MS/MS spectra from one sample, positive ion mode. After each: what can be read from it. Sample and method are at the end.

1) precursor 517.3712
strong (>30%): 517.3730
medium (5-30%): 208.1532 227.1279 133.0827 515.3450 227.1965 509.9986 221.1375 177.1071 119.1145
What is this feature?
Tentative composition C26H54NaO8+. This ion alone may not settle the call. tR 6.4 min.

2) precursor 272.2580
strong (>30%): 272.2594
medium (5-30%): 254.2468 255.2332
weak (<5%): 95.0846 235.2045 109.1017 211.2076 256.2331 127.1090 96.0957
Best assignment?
[M+H]+ of C16H33NO2; a weak lead is Myristoyl Ethanolamide, CCCCCCCCCCCCCC(=O)NCCO or something close to it. tR 6.2 min.

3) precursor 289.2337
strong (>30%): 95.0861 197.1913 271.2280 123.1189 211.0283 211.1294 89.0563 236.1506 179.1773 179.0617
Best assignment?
Formula: undetermined. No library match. tR 6.2 min.

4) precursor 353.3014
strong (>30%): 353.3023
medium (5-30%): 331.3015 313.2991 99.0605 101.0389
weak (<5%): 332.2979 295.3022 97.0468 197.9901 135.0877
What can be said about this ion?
Tentative composition C20H42NaO3+. This ion alone may not settle the call. tR 8.2 min.

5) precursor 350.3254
strong (>30%): 151.0961 [C6H15O4+ loss of C13H29N] 333.2984 [C19H41O4+ loss of NH3] 89.0594 334.3000
medium (5-30%): 133.0859 152.0993 289.2787 107.0680 99.1182 311.2905
Which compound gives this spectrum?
Tentative composition C19H44NO4+. This ion alone may not settle the call. tR 7.2 min.

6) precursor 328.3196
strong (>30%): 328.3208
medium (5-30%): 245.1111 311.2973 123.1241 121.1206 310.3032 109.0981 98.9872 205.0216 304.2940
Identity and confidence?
The ion is C20H42NO2+. tR 7.6 min.

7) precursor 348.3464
strong (>30%): 331.3195 [C20H43O3+ loss of NH3] 255.2671 [C17H35O+ loss of C3H11NO2] 197.2249 99.1155 [C7H15+] 113.1316 [C8H17+] 332.3232 85.1017 [C6H13+] 127.1475 [C9H19+] 141.1593
medium (5-30%): 155.1774
Identity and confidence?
C20H46NO3+; most likely C20H42O3 as [M+NH4]+. No structure assigned. tR 8.3 min.

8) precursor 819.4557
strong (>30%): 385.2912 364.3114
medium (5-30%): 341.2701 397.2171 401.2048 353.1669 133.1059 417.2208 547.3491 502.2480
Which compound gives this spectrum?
Tentative composition C36H76NaO14S2+. This ion alone may not settle the call. tR 6.0 min.

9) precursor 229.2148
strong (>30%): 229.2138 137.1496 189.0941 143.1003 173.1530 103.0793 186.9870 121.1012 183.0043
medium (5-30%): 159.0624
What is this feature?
Losses from the precursor: C4H8 to 173.1530. Formula: undetermined. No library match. tR 8.6 min.

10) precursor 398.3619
strong (>30%): 254.2466 [C16H32NO+ loss of C8H16O2] 226.2148 [C14H28NO+ loss of C10H20O2]
medium (5-30%): 272.2555 255.2520 227.2182 244.2226 398.3649 [C24H48NO3+ precursor] 273.2607 147.1138
weak (<5%): 297.3067
Annotation?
Tentative composition C24H48NO3+. This scan alone may not settle the call. tR 8.4 min.

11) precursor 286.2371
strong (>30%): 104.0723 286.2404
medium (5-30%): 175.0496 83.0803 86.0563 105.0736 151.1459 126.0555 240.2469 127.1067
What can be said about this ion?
Formula: undetermined. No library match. tR 6.0 min.

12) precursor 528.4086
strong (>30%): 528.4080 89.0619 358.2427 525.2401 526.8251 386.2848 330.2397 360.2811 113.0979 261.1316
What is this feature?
Tentative composition C26H58NO9+. This spectrum alone may not be enough to confirm it. Much of the strong signal is not assigned to this ion. tR 6.1 min.

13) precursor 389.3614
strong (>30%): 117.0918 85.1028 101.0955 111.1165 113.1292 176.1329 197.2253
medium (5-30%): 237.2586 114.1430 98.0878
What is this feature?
Tentative composition C23H49O4+. Much of the strong signal is not assigned to this ion. tR 8.4 min.

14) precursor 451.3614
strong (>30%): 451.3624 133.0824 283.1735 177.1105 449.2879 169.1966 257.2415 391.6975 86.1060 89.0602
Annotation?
Tentative composition C24H51O7+. Much of the strong signal is not assigned to this ion. tR 6.3 min.

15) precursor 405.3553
strong (>30%): 405.3566 [C23H49O5+ precursor] 195.1212 [C8H19O5+] 89.0598 133.0846
medium (5-30%): 177.1102 196.1268 134.0870 211.2374 151.0991 141.1610
What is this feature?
Tentative composition C23H49O5+. This ion alone may not settle the call. tR 7.9 min.

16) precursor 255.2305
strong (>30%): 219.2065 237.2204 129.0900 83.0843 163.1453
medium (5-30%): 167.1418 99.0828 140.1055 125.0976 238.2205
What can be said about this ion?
The ion is C16H31O2+. Much of the strong signal is not assigned to this ion. tR 6.1 min.

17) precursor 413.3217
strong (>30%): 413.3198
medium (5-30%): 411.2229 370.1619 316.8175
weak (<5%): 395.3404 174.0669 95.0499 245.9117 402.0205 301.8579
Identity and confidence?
Tentative composition C22H46NaO5+. This ion alone may not settle the call. tR 7.5 min.

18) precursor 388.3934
strong (>30%): 388.3948 [C27H50N+ precursor] 296.3293 [C20H42N+ loss of C7H8]
medium (5-30%): 91.0544 [C7H7+] 297.3375
weak (<5%): 115.0751 386.3922 368.3918 296.2455 217.9873 293.1435
Which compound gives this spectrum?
[M]+ of C27H50N; a weak lead is N-Benzyldimethylstearyl ammonium, CCCCCCCCCCCCCCCCCC[N+](C)(C)Cc1ccccc1 or something close to it. Likely class: Benzene and substituted derivatives. tR 7.4 min.
Chance of each structure for C27H50N [M]+: N-Benzyldimethylstearyl ammonium, CCCCCCCCCCCCCCCCCC[N+](C)(C)Cc1ccccc1: 0.62; benzyl-methyl-octyl-undecylazanium, CCCCCCCCCCC[N+](C)(CCCCCCCC)Cc1ccccc1: 0.06; not listed: 0.32

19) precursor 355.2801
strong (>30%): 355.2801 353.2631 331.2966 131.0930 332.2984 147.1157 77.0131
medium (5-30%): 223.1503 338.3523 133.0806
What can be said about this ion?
Tentative composition C19H40NaO4+. This ion alone may not settle the call. Much of the strong signal is not assigned to this ion. tR 7.2 min.

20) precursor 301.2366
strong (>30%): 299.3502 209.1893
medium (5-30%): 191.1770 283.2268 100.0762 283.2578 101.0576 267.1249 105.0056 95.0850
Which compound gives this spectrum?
Tentative composition C17H33O4+. Much of the strong signal is not assigned to this ion. tR 6.2 min.

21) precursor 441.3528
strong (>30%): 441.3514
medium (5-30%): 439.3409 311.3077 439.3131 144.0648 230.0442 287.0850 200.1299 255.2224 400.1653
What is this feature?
Tentative composition C24H50NaO5+. This ion alone may not settle the call. tR 8.2 min.

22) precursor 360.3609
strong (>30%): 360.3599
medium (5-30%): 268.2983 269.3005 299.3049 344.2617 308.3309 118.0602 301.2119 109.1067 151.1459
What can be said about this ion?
[M]+ of C25H46N; a weak lead is Cetalkonium, CCCCCCCCCCCCCCCC[N+](C)(C)Cc1ccccc1 or something close to it. tR 6.9 min.

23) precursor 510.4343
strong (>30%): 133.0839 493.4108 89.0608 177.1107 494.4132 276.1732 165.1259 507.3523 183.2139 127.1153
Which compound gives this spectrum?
Formula: undetermined. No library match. tR 7.9 min.

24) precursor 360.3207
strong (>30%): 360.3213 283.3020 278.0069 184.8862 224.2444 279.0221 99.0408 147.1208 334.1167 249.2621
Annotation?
Tentative composition C22H43NNaO+. This ion alone may not settle the call. Much of the strong signal is not assigned to this ion. tR 8.7 min.

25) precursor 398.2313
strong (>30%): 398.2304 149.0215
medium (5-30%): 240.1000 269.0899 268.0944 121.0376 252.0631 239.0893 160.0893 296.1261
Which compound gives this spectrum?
The ion is C24H32NO4+. tR 7.3 min.

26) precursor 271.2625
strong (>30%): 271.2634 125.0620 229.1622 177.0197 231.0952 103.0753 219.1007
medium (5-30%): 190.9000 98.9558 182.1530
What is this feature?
The ion is C17H35O2+. This scan alone may not settle the call. Much of the strong signal is not assigned to this ion. tR 8.1 min.

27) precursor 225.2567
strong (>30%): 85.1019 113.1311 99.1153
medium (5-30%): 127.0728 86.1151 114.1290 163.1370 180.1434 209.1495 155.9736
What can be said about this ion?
The ion is C16H33+. Much of the strong signal is not assigned to this ion. tR 8.2 min.

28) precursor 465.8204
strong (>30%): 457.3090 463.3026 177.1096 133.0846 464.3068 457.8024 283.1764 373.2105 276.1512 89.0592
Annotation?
By mass alone: 89.0592 C4H9O2+. Often a marker: 89.0592 (polyethylene glycol unit); isomers are possible. Formula: undetermined. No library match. tR 6.7 min.

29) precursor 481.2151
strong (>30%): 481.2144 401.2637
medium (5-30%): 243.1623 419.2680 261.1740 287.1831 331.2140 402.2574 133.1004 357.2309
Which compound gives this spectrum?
By mass alone: 133.1004 C10H13+. Formula: undetermined. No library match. tR 6.1 min.

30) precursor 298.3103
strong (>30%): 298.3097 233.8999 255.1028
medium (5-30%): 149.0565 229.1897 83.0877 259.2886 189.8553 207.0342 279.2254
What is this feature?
Tentative composition C19H40NO+. Much of the strong signal is not assigned to this ion. tR 8.4 min.

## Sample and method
Organism: Homo sapiens
Instrument: maXis
Method: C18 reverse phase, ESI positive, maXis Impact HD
Clinical group: healthy
Extract: ethanol-water (1:1)
Material: skin swab, middle finger
Dataset: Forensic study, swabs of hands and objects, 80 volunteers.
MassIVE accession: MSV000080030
